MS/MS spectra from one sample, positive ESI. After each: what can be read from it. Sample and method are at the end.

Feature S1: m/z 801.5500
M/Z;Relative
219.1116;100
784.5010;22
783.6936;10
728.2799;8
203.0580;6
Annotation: Tentative composition C48H73N4O6+. Another ion of the same compound would help confirm this. Eluted at 14.0 min.
Annotated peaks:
- 219.1116 C12H15N2O2+

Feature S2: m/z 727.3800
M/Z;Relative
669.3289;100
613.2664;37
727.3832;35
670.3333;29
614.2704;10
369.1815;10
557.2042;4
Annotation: No confident formula. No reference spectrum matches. Eluted at 8.0 min.

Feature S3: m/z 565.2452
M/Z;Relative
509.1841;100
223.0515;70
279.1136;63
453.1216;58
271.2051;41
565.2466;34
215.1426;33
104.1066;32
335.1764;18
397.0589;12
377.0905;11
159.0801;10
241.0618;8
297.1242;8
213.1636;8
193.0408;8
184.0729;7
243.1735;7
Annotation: Tentative composition C29H43O7P2+. Eluted at 12.0 min.
Annotated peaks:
- 159.0801 C11H11O+
- 213.1636 C16H21+
- 215.1426 C15H19O+
- 223.0515 C11H12O3P+
- 241.0618 C11H14O4P+
- 243.1735 C17H23O+
- 271.2051 C19H27O+
- 279.1136 C15H20O3P+
- 297.1242 C15H22O4P+
- 335.1764 C19H28O3P+
- 377.0905 C15H23O7P2+ loss of C14H20
- 397.0589 C17H19O7P2+ loss of C12H24
- 453.1216 C21H27O7P2+ loss of C8H16
- 509.1841 C25H35O7P2+ loss of C4H8
- 565.2466 C29H43O7P2+ precursor

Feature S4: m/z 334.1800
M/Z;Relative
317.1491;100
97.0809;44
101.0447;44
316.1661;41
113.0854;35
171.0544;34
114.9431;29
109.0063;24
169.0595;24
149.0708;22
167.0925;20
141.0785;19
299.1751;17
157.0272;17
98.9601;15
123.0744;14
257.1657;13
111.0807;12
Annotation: No confident formula. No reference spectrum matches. Eluted at 12.6 min.

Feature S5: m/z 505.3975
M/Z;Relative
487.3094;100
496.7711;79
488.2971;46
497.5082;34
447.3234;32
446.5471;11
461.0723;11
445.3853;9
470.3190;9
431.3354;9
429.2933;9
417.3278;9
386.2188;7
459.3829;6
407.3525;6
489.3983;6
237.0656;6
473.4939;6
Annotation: Tentative composition C30H53N2O4+. This scan alone may not settle the call. Some main peaks are unassigned, so the spectrum may be mixed. Eluted at 17.2 min.

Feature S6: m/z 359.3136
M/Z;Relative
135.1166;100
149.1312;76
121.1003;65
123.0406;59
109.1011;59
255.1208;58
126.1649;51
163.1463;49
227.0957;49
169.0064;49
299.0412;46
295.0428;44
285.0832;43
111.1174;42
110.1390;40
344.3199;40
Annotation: Composition C21H43O4+; not identified further. Eluted at 11.6 min.

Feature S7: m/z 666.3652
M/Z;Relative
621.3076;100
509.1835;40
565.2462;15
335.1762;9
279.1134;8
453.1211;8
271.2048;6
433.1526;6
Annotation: Formula candidates: C35H58NO7P2+ (score 0.48, explains 100%). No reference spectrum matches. Eluted at 12.1 min.

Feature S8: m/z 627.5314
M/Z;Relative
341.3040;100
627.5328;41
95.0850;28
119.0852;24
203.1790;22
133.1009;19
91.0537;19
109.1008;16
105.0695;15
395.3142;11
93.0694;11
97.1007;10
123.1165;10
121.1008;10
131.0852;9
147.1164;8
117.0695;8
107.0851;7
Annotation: Tentative composition C41H71O4+. Eluted at 16.4 min.
Annotated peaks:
- 91.0537 C7H7+
- 93.0694 C7H9+
- 95.0850 C7H11+
- 97.1007 C7H13+
- 105.0695 C8H9+
- 107.0851 C8H11+
- 109.1008 C8H13+
- 117.0695 C9H9+
- 119.0852 C9H11+
- 121.1008 C9H13+
- 123.1165 C9H15+
- 131.0852 C10H11+
- 133.1009 C10H13+
- 147.1164 C11H15+
- 203.1790 C15H23+
- 341.3040 C21H41O3+
- 395.3142 C24H43O4+
- 627.5328 C41H71O4+ precursor

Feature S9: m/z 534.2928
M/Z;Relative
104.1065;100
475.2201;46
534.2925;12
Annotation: A weak lead: LPC 16:0, C24H50NO7P, [M+K]+. Eluted at 7.5 min.
Annotated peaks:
- 104.1065 C5H14NO+
- 475.2201 C21H41KO7P+ loss of C3H9N
- 534.2925 C24H50KNO7P+ precursor

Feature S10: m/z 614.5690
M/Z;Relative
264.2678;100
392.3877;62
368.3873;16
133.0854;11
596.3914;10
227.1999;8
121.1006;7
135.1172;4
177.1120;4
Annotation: Tentative composition C37H76NO5+. Eluted at 24.0 min.
Annotated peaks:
- 121.1006 C9H13+
- 135.1172 C10H15+
- 227.1999 C14H27O2+
- 264.2678 C18H34N+
- 368.3873 C24H50NO+

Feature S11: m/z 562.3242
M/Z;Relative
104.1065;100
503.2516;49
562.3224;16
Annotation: A weak lead: LPC 18:0, C26H54NO7P, [M+K]+. Eluted at 9.0 min.
Annotated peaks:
- 104.1065 C5H14NO+
- 503.2516 C23H45KO7P+ loss of C3H9N
- 562.3224 C26H54KNO7P+ precursor

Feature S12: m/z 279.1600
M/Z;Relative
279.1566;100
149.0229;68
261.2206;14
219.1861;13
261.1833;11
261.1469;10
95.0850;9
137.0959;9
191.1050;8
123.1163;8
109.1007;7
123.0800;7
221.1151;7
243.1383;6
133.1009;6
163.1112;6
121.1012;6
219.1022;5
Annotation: By mass alone: 163.1112 C11H15O+, 137.0959 C9H13O+, 133.1009 C10H13+, 123.1163 C9H15+, 123.0800 C8H11O+, 121.1012 C9H13+, 109.1007 C8H13+, 95.0850 C7H11+. No confident formula. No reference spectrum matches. Eluted at 15.9 min.

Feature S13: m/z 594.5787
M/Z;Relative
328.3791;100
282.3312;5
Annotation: Composition C38H76NO3+; not identified further. This scan alone may not settle the call. Eluted at 24.3 min.

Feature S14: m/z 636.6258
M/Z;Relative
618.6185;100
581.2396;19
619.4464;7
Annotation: Likely formula C41H81NO3 ([M+H]+, ion C41H82NO3+). Class: Sphingolipids. Eluted at 24.7 min.
Annotated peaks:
- 618.6185 C41H80NO2+ loss of H2O

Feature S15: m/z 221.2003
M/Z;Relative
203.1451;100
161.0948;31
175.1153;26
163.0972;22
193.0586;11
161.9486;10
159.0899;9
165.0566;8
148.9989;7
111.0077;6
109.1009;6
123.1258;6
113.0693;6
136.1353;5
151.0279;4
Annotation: By mass alone: 109.1009 C8H13+. No confident formula. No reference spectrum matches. Eluted at 10.2 min.

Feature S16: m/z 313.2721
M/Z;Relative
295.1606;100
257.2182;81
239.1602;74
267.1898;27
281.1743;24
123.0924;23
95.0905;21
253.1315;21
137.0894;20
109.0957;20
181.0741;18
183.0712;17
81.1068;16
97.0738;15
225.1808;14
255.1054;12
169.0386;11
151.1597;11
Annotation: Composition C19H37O3+; not identified further. This scan alone may not settle the call. Some main peaks are unassigned, so the spectrum may be mixed. Eluted at 9.6 min.

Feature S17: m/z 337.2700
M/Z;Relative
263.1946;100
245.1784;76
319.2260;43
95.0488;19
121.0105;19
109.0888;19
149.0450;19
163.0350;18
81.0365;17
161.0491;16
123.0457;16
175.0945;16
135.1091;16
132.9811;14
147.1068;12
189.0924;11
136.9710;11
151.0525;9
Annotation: By mass alone: 95.0488 C6H7O+. No confident formula. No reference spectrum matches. Eluted at 22.4 min.

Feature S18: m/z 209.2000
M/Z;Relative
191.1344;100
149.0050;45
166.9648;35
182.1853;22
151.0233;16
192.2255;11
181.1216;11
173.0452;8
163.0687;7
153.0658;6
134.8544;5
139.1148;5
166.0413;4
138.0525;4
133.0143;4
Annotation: Composition C13H25N2+; not identified further. This scan alone may not settle the call. Some main peaks are unassigned, so the spectrum may be mixed. Eluted at 13.5 min.

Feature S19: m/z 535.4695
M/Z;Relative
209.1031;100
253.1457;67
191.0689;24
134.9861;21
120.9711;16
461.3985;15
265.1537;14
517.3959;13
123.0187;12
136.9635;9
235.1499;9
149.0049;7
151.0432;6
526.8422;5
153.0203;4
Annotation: Composition C34H63O4+; not identified further. This scan alone may not settle the call. Eluted at 13.4 min.

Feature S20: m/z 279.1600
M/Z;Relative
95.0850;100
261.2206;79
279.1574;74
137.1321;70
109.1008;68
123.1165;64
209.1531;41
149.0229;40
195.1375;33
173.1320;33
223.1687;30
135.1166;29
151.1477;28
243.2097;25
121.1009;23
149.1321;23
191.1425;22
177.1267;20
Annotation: By mass alone: 173.1320 C13H17+, 151.1477 C11H19+, 149.1321 C11H17+, 137.1321 C10H17+, 135.1166 C10H15+, 123.1165 C9H15+, 121.1009 C9H13+, 109.1008 C8H13+, 95.0850 C7H11+. No confident formula. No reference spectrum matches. Eluted at 8.4 min.

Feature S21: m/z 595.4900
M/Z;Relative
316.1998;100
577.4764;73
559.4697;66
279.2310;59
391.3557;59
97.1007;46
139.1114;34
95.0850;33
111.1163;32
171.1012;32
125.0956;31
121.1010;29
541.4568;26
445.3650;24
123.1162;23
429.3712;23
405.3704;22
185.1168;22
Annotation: Composition C36H67O6+; not identified further. Another ion of the same compound would help confirm this. Eluted at 8.5 min.
Annotated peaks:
- 95.0850 C7H11+
- 97.1007 C7H13+
- 111.1163 C8H15+
- 121.1010 C9H13+
- 123.1162 C9H15+
- 125.0956 C8H13O+
- 139.1114 C9H15O+
- 171.1012 C9H15O3+
- 185.1168 C10H17O3+
- 279.2310 C18H31O2+
- 391.3557 C26H47O2+
- 559.4697 C36H63O4+ loss of 2 H2O

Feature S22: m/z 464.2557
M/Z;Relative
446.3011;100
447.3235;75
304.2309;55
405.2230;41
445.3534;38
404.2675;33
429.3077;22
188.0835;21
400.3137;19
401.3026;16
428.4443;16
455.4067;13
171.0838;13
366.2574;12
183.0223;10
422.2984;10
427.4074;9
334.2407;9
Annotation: Composition C24H38N3O4S+; not identified further. This scan alone may not settle the call. Eluted at 6.9 min.

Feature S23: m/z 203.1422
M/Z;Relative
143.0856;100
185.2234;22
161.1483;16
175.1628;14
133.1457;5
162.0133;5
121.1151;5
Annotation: Tentative composition C14H19O+. May be an in-source fragment. Eluted at 14.1 min.
Annotated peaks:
- 143.0856 C11H11+ loss of C3H8O

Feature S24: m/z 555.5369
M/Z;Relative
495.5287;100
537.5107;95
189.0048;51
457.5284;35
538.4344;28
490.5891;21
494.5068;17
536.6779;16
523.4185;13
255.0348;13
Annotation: Reads as inorganic or metal-containing ion. Eluted at 9.4 min.

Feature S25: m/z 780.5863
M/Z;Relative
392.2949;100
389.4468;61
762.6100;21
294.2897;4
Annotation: Tentative composition C45H83NO7P+. Class: Glycerophospholipids. Eluted at 22.5 min.
Annotated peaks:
- 392.2949 C27H38NO+

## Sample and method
Organism: Homo sapiens
Instrument: LTQ Velos ETD
Preparation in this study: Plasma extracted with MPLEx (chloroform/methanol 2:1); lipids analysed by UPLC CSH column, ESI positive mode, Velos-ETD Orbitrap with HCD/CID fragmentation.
Material: blood plasma
Method: LC-MS/MS lipidomics, positive mode
Clinical group: undiagnosed disease network participant (proband or relative)
Study: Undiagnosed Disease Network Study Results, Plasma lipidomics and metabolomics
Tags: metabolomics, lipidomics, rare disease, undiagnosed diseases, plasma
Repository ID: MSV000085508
